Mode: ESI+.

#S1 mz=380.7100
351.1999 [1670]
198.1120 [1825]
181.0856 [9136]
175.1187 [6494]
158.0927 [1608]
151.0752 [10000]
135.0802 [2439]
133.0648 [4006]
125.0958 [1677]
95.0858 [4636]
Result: Fragments with one fitting formula: 158.0927 C6H12N3O2+, 95.0858 C7H11+. Eluted at 729 s.

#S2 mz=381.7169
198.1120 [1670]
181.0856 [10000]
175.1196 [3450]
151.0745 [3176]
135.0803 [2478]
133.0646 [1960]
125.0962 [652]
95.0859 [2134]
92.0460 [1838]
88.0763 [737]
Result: Fragments with one fitting formula: 95.0859 C7H11+, 88.0763 C4H10NO+. Eluted at 734 s.

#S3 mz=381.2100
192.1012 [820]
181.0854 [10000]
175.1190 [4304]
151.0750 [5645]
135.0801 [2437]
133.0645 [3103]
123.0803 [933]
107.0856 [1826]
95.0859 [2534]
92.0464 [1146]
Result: Fragments with one fitting formula: 107.0856 C8H11+, 95.0859 C7H11+. Eluted at 732 s.

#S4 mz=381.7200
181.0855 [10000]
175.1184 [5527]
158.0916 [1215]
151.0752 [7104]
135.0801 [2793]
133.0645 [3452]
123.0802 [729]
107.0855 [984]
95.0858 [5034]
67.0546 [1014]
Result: Fragments with one fitting formula: 107.0855 C8H11+, 95.0858 C7H11+, 67.0546 C5H7+. Eluted at 730 s.

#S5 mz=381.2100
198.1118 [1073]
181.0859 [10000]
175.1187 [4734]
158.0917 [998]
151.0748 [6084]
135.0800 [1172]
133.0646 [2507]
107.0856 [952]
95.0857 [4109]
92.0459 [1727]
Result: Fragments with one fitting formula: 107.0856 C8H11+, 95.0857 C7H11+. Eluted at 730 s.

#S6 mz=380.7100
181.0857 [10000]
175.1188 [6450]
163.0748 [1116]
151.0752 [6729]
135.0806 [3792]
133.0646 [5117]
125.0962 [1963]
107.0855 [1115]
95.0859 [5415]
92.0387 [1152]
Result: Fragments with one fitting formula: 135.0806 C9H11O+, 107.0855 C8H11+, 95.0859 C7H11+. Eluted at 728 s.

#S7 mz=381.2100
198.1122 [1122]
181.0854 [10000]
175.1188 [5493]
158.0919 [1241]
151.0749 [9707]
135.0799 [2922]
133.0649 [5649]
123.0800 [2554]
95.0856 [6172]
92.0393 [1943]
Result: Fragments with one fitting formula: 95.0856 C7H11+. Eluted at 729 s.

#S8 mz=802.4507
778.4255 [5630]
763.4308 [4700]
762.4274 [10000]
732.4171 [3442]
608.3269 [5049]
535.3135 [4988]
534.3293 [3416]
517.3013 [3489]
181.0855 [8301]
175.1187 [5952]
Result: No confident match or formula. Eluted at 734 s.

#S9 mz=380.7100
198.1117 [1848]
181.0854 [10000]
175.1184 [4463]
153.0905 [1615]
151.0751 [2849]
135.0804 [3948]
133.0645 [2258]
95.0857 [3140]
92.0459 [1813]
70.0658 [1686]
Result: Fragments with one fitting formula: 95.0857 C7H11+, 70.0658 C4H8N+. Possible markers: 70.0658 (proline immonium). Eluted at 735 s.

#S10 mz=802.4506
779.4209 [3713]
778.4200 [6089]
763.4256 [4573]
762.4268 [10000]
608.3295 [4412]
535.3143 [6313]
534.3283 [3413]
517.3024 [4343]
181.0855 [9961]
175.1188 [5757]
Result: Unassigned. Eluted at 733 s.

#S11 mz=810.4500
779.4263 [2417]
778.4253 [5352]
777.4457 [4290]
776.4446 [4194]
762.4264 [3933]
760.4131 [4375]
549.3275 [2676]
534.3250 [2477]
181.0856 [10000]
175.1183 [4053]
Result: Neutral losses: CH4O to 778.4253. Likely formula C39H63N5O13 ([M+H]+, ion C39H64N5O13+). Eluted at 731 s.
Chance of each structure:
- 21,22-dihydroxyonnamide A3, C=C1CC(OC)(C(O)C(=O)NC2OCOC3C2OC(CC(O)CCCC(O)C(O)C=CC=CC(=O)NC(CCCNC(=N)N)C(=O)O)C(C)(C)C3OC)OC(C)C1C as [M+H-H2O]+, p=0.11
- C=C1CC(OC)(C(O)C(=O)NC2OCOC3C2OC(CC(O)CCCC2OC2C=CC=CC(=O)NC(CCCNC(=N)N)C(=O)O)C(C)(C)C3OC)OC(C)C1C as [M+H]+ (in silico), p=0.03
- other, p=0.86

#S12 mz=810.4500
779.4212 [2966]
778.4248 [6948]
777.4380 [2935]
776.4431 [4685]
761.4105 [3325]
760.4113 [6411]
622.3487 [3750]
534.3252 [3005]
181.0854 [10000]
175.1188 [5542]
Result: Peaks explained: 778.4248 C38H60N5O12+, 760.4113 C38H58N5O11+. Likely formula C39H63N5O13 ([M+H]+, ion C39H64N5O13+). Eluted at 730 s.
Chance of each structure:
- 21,22-dihydroxyonnamide A3, C=C1CC(OC)(C(O)C(=O)NC2OCOC3C2OC(CC(O)CCCC(O)C(O)C=CC=CC(=O)NC(CCCNC(=N)N)C(=O)O)C(C)(C)C3OC)OC(C)C1C as [M+H-H2O]+, p=0.11
- C=C1CC(OC)(C(O)C(=O)NC2OCOC3C2OC(CC(O)CCCC2OC2C=CC=CC(=O)NC(CCCNC(=N)N)C(=O)O)C(C)(C)C3OC)OC(C)C1C as [M+H]+ (in silico), p=0.03
- other, p=0.86

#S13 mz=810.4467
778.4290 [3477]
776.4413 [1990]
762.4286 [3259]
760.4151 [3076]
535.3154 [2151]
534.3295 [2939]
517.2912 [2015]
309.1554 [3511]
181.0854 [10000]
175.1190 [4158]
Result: Fragments: 778.4290 C38H60N5O12+, 762.4286 C38H60N5O11+, 760.4151 C38H58N5O11+, 517.2912 C28H41N2O7+, 175.1190 C6H15N4O2+. Likely formula C39H63N5O13 ([M+H]+, ion C39H64N5O13+). Eluted at 733 s.
Chance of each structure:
- 21,22-dihydroxyonnamide A3, C=C1CC(OC)(C(O)C(=O)NC2OCOC3C2OC(CC(O)CCCC(O)C(O)C=CC=CC(=O)NC(CCCNC(=N)N)C(=O)O)C(C)(C)C3OC)OC(C)C1C as [M+H-H2O]+, p=0.11
- C=C1CC(OC)(C(O)C(=O)NC2OCOC3C2OC(CC(O)CCCC2OC2C=CC=CC(=O)NC(CCCNC(=N)N)C(=O)O)C(C)(C)C3OC)OC(C)C1C as [M+H]+ (in silico), p=0.03
- other, p=0.86

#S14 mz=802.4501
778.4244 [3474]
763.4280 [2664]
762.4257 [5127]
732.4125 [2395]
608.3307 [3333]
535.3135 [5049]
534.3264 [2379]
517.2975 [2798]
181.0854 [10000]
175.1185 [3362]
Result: No annotation. Eluted at 730 s.

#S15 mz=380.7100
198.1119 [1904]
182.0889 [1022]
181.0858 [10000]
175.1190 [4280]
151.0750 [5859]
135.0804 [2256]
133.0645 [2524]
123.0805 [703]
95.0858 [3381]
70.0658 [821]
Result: Fragments with one fitting formula: 95.0858 C7H11+, 70.0658 C4H8N+. Eluted at 732 s.

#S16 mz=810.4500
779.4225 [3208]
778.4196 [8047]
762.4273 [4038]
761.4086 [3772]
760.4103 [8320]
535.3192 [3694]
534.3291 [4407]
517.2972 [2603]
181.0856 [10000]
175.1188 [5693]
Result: Peaks explained: 762.4273 C38H60N5O11+, 535.3192 C20H47N4O12+, 517.2972 C21H45N2O12+, 181.0856 C10H13O3+, 175.1188 C6H15N4O2+. Likely formula C39H63N5O13 ([M+H]+, ion C39H64N5O13+). Eluted at 729 s.
Chance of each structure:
- 21,22-dihydroxyonnamide A3, C=C1CC(OC)(C(O)C(=O)NC2OCOC3C2OC(CC(O)CCCC(O)C(O)C=CC=CC(=O)NC(CCCNC(=N)N)C(=O)O)C(C)(C)C3OC)OC(C)C1C as [M+H-H2O]+, p=0.11
- C=C1CC(OC)(C(O)C(=O)NC2OCOC3C2OC(CC(O)CCCC2OC2C=CC=CC(=O)NC(CCCNC(=N)N)C(=O)O)C(C)(C)C3OC)OC(C)C1C as [M+H]+ (in silico), p=0.03
- other, p=0.86

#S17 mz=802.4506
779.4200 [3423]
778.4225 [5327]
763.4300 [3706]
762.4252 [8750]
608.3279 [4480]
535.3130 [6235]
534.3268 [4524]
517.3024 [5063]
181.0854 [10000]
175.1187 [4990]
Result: Not annotated. Eluted at 732 s.

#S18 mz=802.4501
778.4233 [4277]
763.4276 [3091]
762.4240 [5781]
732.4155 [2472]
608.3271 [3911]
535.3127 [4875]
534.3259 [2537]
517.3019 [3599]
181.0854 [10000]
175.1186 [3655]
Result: Not annotated. Eluted at 731 s.

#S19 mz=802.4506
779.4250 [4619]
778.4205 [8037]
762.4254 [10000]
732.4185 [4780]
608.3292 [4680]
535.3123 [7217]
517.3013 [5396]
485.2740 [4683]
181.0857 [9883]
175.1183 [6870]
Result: Not annotated. Eluted at 733 s.

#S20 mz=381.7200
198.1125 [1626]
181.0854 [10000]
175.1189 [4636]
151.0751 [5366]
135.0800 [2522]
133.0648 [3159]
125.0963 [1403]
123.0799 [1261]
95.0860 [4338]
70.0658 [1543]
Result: Fragments with one fitting formula: 125.0963 C8H13O+, 95.0860 C7H11+, 70.0658 C4H8N+. Possible markers: 70.0658 (proline immonium). Eluted at 731 s.

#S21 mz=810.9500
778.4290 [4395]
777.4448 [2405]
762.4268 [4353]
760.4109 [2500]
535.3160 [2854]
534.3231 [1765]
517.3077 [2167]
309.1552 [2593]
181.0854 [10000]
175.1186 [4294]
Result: Unassigned. Eluted at 733 s.

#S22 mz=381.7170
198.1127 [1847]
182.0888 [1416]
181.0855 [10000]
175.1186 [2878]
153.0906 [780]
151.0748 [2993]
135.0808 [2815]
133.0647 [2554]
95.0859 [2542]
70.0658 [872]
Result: Fragments with one fitting formula: 135.0808 C9H11O+, 95.0859 C7H11+, 70.0658 C4H8N+. Eluted at 735 s.

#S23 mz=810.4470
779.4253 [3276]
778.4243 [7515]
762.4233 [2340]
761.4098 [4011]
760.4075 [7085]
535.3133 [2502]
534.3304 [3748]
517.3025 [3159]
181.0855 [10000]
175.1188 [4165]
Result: Neutral losses: CH4O to 778.4243. Likely formula C39H63N5O13 ([M+H]+, ion C39H64N5O13+). Eluted at 728 s.
Chance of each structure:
- 21,22-dihydroxyonnamide A3, C=C1CC(OC)(C(O)C(=O)NC2OCOC3C2OC(CC(O)CCCC(O)C(O)C=CC=CC(=O)NC(CCCNC(=N)N)C(=O)O)C(C)(C)C3OC)OC(C)C1C as [M+H-H2O]+, p=0.11
- C=C1CC(OC)(C(O)C(=O)NC2OCOC3C2OC(CC(O)CCCC2OC2C=CC=CC(=O)NC(CCCNC(=N)N)C(=O)O)C(C)(C)C3OC)OC(C)C1C as [M+H]+ (in silico), p=0.03
- other, p=0.86

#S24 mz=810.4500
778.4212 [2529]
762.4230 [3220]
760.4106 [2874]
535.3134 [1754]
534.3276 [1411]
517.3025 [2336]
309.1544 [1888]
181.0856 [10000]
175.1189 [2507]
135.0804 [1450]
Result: Peaks explained: 181.0856 C10H13O3+, 175.1189 C6H15N4O2+. Likely formula C39H63N5O13 ([M+H]+, ion C39H64N5O13+). Eluted at 735 s.
Chance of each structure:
- 21,22-dihydroxyonnamide A3, C=C1CC(OC)(C(O)C(=O)NC2OCOC3C2OC(CC(O)CCCC(O)C(O)C=CC=CC(=O)NC(CCCNC(=N)N)C(=O)O)C(C)(C)C3OC)OC(C)C1C as [M+H-H2O]+, p=0.11
- C=C1CC(OC)(C(O)C(=O)NC2OCOC3C2OC(CC(O)CCCC2OC2C=CC=CC(=O)NC(CCCNC(=N)N)C(=O)O)C(C)(C)C3OC)OC(C)C1C as [M+H]+ (in silico), p=0.03
- other, p=0.86

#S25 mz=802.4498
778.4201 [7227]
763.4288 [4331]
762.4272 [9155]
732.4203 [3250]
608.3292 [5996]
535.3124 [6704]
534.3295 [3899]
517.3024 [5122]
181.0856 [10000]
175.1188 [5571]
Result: Not annotated. Eluted at 732 s.

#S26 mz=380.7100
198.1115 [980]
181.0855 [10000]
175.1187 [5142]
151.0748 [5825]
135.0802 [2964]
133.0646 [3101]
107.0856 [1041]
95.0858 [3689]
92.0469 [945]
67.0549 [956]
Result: Fragments with one fitting formula: 107.0856 C8H11+, 95.0858 C7H11+, 67.0549 C5H7+. Eluted at 731 s.

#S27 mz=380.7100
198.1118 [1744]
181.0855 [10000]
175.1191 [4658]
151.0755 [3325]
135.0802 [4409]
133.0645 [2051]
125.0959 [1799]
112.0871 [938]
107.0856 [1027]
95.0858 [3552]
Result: Fragments with one fitting formula: 112.0871 C5H10N3+, 107.0856 C8H11+, 95.0858 C7H11+. Eluted at 734 s.

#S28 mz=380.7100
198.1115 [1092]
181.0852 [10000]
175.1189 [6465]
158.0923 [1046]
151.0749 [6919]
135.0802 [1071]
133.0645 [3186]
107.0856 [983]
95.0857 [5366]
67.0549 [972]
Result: Fragments with one fitting formula: 158.0923 C6H12N3O2+, 107.0856 C8H11+, 95.0857 C7H11+, 67.0549 C5H7+. Eluted at 730 s.

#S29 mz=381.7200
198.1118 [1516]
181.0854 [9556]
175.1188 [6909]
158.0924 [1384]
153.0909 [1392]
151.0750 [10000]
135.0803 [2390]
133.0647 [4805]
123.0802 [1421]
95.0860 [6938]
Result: Fragments with one fitting formula: 158.0924 C6H12N3O2+, 95.0860 C7H11+. Eluted at 729 s.

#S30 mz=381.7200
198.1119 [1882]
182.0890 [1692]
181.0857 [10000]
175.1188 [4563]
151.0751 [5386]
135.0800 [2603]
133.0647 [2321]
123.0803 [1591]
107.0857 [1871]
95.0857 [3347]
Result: Fragments with one fitting formula: 107.0857 C8H11+, 95.0857 C7H11+. Eluted at 733 s.

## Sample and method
Instrument: Q Exactive
Preparation in this study: Purified compounds analysed on a Q Exactive mass spectrometer.
Run type: standard
Method: Q Exactive
Study: Theonella swinhoei standards
